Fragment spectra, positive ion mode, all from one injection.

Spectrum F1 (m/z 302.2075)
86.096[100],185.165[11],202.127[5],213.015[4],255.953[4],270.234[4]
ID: C14H28N3O4+; most likely C14H27N3O4 as [M+H]+. No structure assigned. Estimated probability 0.88. Eluted at 127 s.
Chance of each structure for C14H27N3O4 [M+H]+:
CC(C)CC(N)C(=O)NCC(=O)NC(CC(C)C)C(=O)O (0.12)
Ile-Gly-Ile, CCC(C)C(N)C(=O)NCC(=O)NC(C(=O)O)C(C)CC (0.05)
Leu-Ile-Gly, CCC(C)C(NC(=O)C(N)CC(C)C)C(=O)NCC(=O)O (0.04)
Ile-Leu-Gly, CCC(C)C(N)C(=O)NC(CC(C)C)C(=O)NCC(=O)O (0.03)
none of these (0.76)
Assigned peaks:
185.165 = C10H21N2O+
86.096 = C5H12N+

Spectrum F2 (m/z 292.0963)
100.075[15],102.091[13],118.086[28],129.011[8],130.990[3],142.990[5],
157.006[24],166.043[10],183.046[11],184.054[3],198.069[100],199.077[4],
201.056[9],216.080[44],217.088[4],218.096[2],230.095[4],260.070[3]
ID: Best ion formula, uncertain: C10H18N3O5S+. Estimated probability 0.57. Eluted at 162 s.
Chance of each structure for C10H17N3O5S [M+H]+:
COS(=O)c1ncc(C(O)C(C(=O)[O-])[N+](C)(C)C)[nH]1 (in silico) (0.12)
none of these (0.88)
Assigned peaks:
230.095 = C9H16N3O2S+
216.080 = C8H14N3O2S+
198.069 = C8H12N3OS+
183.046 = C7H9N3OS+•
166.043 = C7H8N3S+
157.006 = C5H5N2O2S+
142.990 = C4H3N2O2S+
129.011 = C4H5N2OS+
118.086 = C5H12NO2+
102.091 = C5H12NO+
100.075 = C5H10NO+

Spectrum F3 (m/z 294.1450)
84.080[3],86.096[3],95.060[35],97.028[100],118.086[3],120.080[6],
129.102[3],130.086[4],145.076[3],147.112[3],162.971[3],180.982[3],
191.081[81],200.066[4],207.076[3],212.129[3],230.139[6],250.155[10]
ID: Best ion formula, uncertain: C14H20N3O4+. Estimated probability 0.60. Eluted at 163 s.
Assigned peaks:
200.066 = C7H10N3O4+
191.081 = C10H11N2O2+
120.080 = C8H10N+
97.028 = C5H5O2+
95.060 = C5H7N2+

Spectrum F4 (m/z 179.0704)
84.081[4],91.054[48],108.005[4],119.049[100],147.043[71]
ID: Tentatively Methyl 4-hydroxycinnamate, COC(=O)C=Cc1ccc(O)cc1 or a related isomer (C10H10O3, [M+H]+). Estimated probability 0.66. Eluted at 165 s.
Chance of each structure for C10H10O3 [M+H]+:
Methyl 4-hydroxycinnamate, COC(=O)C=Cc1ccc(O)cc1 (0.34)
none of these (0.66)
Assigned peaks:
147.043 = C9H7O2+
119.049 = C8H7O+
91.054 = C7H7+

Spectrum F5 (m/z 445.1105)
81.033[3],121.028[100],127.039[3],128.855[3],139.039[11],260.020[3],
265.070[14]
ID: C17H26KO11+; most likely C17H26O11 as [M+K]+. No structure assigned. Another ion of the same compound would help confirm this. Estimated probability 0.73. Eluted at 168 s.
Assigned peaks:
139.039 = C7H7O3+
121.028 = C7H5O2+

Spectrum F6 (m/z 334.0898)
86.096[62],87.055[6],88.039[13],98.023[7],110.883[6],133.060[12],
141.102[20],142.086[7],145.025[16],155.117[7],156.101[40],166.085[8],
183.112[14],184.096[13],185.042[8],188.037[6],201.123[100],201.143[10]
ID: Composition C14H17NNaO7+; not identified further. Another ion of the same compound would help confirm this. Much of the strong signal is not assigned to this ion. Eluted at 174 s.

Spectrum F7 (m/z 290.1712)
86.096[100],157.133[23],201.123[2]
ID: C12H24N3O5+; most likely C12H23N3O5 as [M+H]+. No structure assigned. Estimated probability 0.87. Eluted at 176 s.
Chance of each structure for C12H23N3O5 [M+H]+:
Leu-Ser-Ala, CC(C)CC(N)C(=O)NC(CO)C(=O)NC(C)C(=O)O (0.14)
Leu-Ala-Ser, CC(C)CC(N)C(=O)NC(C)C(=O)NC(CO)C(=O)O (0.06)
Ile-Ala-Ser, CCC(C)C(N)C(=O)NC(C)C(=O)NC(CO)C(=O)O (0.06)
none of these (0.74)
Assigned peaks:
157.133 = C8H17N2O+
86.096 = C5H12N+

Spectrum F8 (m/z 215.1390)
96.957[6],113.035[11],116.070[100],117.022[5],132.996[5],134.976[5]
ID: C10H19N2O3+; most likely C10H18N2O3 as [M+H]+. No structure assigned. Estimated probability 0.86. Eluted at 180 s.
Assigned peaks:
116.070 = C5H10NO2+
113.035 = C4H5N2O2+

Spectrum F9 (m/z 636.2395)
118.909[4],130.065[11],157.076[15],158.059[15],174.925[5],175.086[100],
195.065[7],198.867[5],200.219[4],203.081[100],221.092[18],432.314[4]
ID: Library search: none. Formula: undetermined. By mass alone: 158.059 C10H8NO+, 157.076 C10H9N2+, 130.065 C9H8N+. Eluted at 180 s.

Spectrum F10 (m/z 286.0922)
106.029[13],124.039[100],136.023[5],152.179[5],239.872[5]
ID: C12H16NO7+; most likely C12H15NO7 as [M+H]+. No structure assigned. Estimated probability 0.79. Eluted at 188 s.
Chance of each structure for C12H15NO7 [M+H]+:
Buchananine, O=C(OCC1OC(O)C(O)C(O)C1O)c1cccnc1 (0.43)
none of these (0.57)
Assigned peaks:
136.023 = C3H6NO5+
124.039 = C6H6NO2+
106.029 = C6H4NO+

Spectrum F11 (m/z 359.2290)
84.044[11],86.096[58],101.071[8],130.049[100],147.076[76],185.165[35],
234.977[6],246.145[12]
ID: C16H31N4O5+; most likely C16H30N4O5 as [M+H]+. No structure assigned. Estimated probability 0.96. Eluted at 191 s.
Chance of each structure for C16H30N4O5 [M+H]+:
Val-Leu-Gln, CC(C)CC(NC(=O)C(N)C(C)C)C(=O)NC(CCC(N)=O)C(=O)O (0.21)
Val-Ile-Gln, CCC(C)C(NC(=O)C(N)C(C)C)C(=O)NC(CCC(N)=O)C(=O)O (0.12)
none of these (0.67)
Assigned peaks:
246.145 = C10H20N3O4+
185.165 = C10H21N2O+
147.076 = C5H11N2O3+
130.049 = C5H8NO3+
101.071 = C4H9N2O+
86.096 = C5H12N+
84.044 = C4H6NO+

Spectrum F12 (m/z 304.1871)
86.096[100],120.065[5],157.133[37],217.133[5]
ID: C13H26N3O5+; most likely C13H25N3O5 as [M+H]+. No structure assigned. Estimated probability 0.74. Eluted at 196 s.
Chance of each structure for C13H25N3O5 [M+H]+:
Ala-Leu-Thr, CC(C)CC(NC(=O)C(C)N)C(=O)NC(C(=O)O)C(C)O (0.14)
Leu-Ala-Thr, CC(C)CC(N)C(=O)NC(C)C(=O)NC(C(=O)O)C(C)O (0.04)
Ile-Ala-Thr, CCC(C)C(N)C(=O)NC(C)C(=O)NC(C(=O)O)C(C)O (0.03)
none of these (0.79)
Assigned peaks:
157.133 = C8H17N2O+
120.065 = C4H10NO3+
86.096 = C5H12N+

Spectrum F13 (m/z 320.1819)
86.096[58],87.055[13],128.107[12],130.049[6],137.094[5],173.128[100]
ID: C13H26N3O6+; most likely C13H25N3O6 as [M+H]+. No structure assigned. Estimated probability 0.96. Eluted at 211 s.
Chance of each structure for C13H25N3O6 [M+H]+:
Ser-Ile-Thr, CCC(C)C(NC(=O)C(N)CO)C(=O)NC(C(=O)O)C(C)O (0.30)
Ser-Leu-Thr, CC(C)CC(NC(=O)C(N)CO)C(=O)NC(C(=O)O)C(C)O (0.07)
none of these (0.63)
Assigned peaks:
173.128 = C8H17N2O2+
130.049 = C5H8NO3+
128.107 = C7H14NO+
87.055 = C3H7N2O+
86.096 = C5H12N+

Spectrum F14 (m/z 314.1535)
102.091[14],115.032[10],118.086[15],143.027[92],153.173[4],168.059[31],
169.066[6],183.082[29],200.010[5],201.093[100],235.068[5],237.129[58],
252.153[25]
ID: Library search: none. Formula candidates: C14H24N3O3S+, score 0.85. Top candidate: [M+H]+ of C14H23N3O3S. Assuming C14H24N3O3S+: fragments: 252.153 C13H22N3S+, 168.059 C7H10N3S+, 143.027 C5H7N2OS+, 118.086 C5H12NO2+, 115.032 C4H7N2S+, 102.091 C5H12NO+. Eluted at 231 s.

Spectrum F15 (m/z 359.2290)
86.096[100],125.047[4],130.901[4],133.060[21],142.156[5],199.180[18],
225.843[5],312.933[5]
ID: Tentatively Ile-Leu-Asn, CCC(C)C(N)C(=O)NC(CC(C)C)C(=O)NC(CC(N)=O)C(=O)O or a related isomer (C16H30N4O5, [M+H]+). Estimated probability 0.51. Eluted at 263 s.
Chance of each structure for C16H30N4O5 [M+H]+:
Ile-Leu-Asn, CCC(C)C(N)C(=O)NC(CC(C)C)C(=O)NC(CC(N)=O)C(=O)O (0.08)
Leu-Leu-Asn, CC(C)CC(N)C(=O)NC(CC(C)C)C(=O)NC(CC(N)=O)C(=O)O (0.06)
Leu-Ile-Asn, CCC(C)C(NC(=O)C(N)CC(C)C)C(=O)NC(CC(N)=O)C(=O)O (0.05)
Ile-Ile-Asn, CCC(C)C(N)C(=O)NC(C(=O)NC(CC(N)=O)C(=O)O)C(C)CC (0.05)
none of these (0.76)
Assigned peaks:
199.180 = C11H23N2O+
133.060 = C4H9N2O3+
86.096 = C5H12N+

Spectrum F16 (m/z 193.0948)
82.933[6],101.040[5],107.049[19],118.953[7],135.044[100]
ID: Composition C8H14N2NaO2+; not identified further. Another ion of the same compound would help confirm this. Much of the strong signal is not assigned to this ion. Eluted at 317 s.

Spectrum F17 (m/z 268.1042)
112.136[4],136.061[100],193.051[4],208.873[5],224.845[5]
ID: C10H14N5O4+; most likely C10H13N5O4 as [M+H]+. No structure assigned. Estimated probability 0.77. Eluted at 318 s.
Chance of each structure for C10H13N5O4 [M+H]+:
2-(hydroxymethyl)-5-(2-imino-1H-purin-9-yl)oxolane-3,4-diol, N=c1nc2c(c[nH]1)ncn2C1OC(CO)C(O)C1O (0.14)
Adenosine, Nc1ncnc2c1ncn2C1OC(CO)C(O)C1O (0.05)
2-(6-aminopurin-9-yl)oxane-3,4,5-triol, Nc1ncnc2c1ncn2C1OCC(O)C(O)C1O (0.05)
none of these (0.76)
Assigned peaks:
136.061 = C5H6N5+

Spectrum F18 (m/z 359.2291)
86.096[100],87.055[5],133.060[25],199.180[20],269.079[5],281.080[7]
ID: Tentatively Ile-Leu-Asn, CCC(C)C(N)C(=O)NC(CC(C)C)C(=O)NC(CC(N)=O)C(=O)O or a related isomer (C16H30N4O5, [M+H]+). Estimated probability 0.51. Eluted at 319 s.
Chance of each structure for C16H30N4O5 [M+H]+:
Ile-Leu-Asn, CCC(C)C(N)C(=O)NC(CC(C)C)C(=O)NC(CC(N)=O)C(=O)O (0.05)
Leu-Leu-Asn, CC(C)CC(N)C(=O)NC(CC(C)C)C(=O)NC(CC(N)=O)C(=O)O (0.05)
Leu-Ile-Asn, CCC(C)C(NC(=O)C(N)CC(C)C)C(=O)NC(CC(N)=O)C(=O)O (0.05)
Ile-Ile-Asn, CCC(C)C(N)C(=O)NC(C(=O)NC(CC(N)=O)C(=O)O)C(C)CC (0.05)
none of these (0.80)
Assigned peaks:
199.180 = C11H23N2O+
133.060 = C4H9N2O3+
87.055 = C3H7N2O+
86.096 = C5H12N+

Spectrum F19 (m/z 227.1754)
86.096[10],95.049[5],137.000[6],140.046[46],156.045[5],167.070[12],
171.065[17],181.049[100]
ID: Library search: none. Formula: undetermined. By mass alone: 95.049 C6H7O+, 86.096 C5H12N+. Eluted at 349 s.

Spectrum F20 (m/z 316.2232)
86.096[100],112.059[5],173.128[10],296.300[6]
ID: C15H30N3O4+; most likely C15H29N3O4 as [M+H]+. No structure assigned. Estimated probability 0.74. Eluted at 350 s.
Chance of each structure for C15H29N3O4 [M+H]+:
Leu-Ala-Leu, CC(C)CC(N)C(=O)NC(C)C(=O)NC(CC(C)C)C(=O)O (0.25)
Leu-Ala-Ile, CCC(C)C(NC(=O)C(C)NC(=O)C(N)CC(C)C)C(=O)O (0.08)
Ile-Ala-Ile, CCC(C)C(N)C(=O)NC(C)C(=O)NC(C(=O)O)C(C)CC (0.07)
Ile-Ile-Ala, CCC(C)C(N)C(=O)NC(C(=O)NC(C)C(=O)O)C(C)CC (0.05)
Ile-Leu-Ala, CCC(C)C(N)C(=O)NC(CC(C)C)C(=O)NC(C)C(=O)O (0.04)
none of these (0.51)
Assigned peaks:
173.128 = C8H17N2O2+
86.096 = C5H12N+

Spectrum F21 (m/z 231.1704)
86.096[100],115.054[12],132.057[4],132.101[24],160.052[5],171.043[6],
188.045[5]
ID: C11H23N2O3+; most likely C11H22N2O3 as [M+H]+. No structure assigned. Estimated probability 0.87. Eluted at 353 s.
Chance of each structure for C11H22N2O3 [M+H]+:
Leucylvaline, CC(C)CC(N)C(=O)NC(C(=O)O)C(C)C (0.20)
none of these (0.80)
Assigned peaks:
132.101 = C6H14NO2+
115.054 = C9H7+
86.096 = C5H12N+

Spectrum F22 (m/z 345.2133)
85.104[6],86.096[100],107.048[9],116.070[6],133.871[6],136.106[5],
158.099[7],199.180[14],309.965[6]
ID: Best ion formula, uncertain: C15H29N4O5+. This spectrum alone may not be enough to confirm it. Estimated probability 0.52. Eluted at 363 s.
Assigned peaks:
199.180 = C11H23N2O+
116.070 = C5H10NO2+
107.048 = C7H7O+
86.096 = C5H12N+

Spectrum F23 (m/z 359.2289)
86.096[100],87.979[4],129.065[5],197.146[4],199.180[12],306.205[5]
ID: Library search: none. Formula candidates: C16H31N4O5+, score 0.49. By mass alone: 86.096 C5H12N+. Eluted at 375 s.

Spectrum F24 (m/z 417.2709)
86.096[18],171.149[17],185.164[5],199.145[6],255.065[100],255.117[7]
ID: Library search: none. Formula: undetermined. By mass alone: 171.149 C9H19N2O+, 86.096 C5H12N+. Eluted at 377 s.

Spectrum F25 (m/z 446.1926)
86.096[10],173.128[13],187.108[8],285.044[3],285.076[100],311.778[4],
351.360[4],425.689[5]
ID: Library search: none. Formula candidates: C22H28N3O7+, score 0.61. Top candidate: [M+H]+ of C22H27N3O7. Assuming C22H28N3O7+: main product ions: 285.076 C16H13O5+, 187.108 C8H15N2O3+, 173.128 C8H17N2O2+, 86.096 C5H12N+. Eluted at 377 s.

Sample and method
Organism or sample type: Sorghum bicolor
Mass spectrometer: Orbitrap Fusion
Run details: material: root; method: HSS T3 reversed-phase LC, positive ESI, Orbitrap Fusion; strain: accession PI29
Data set: Sorghum Root Metabolomics
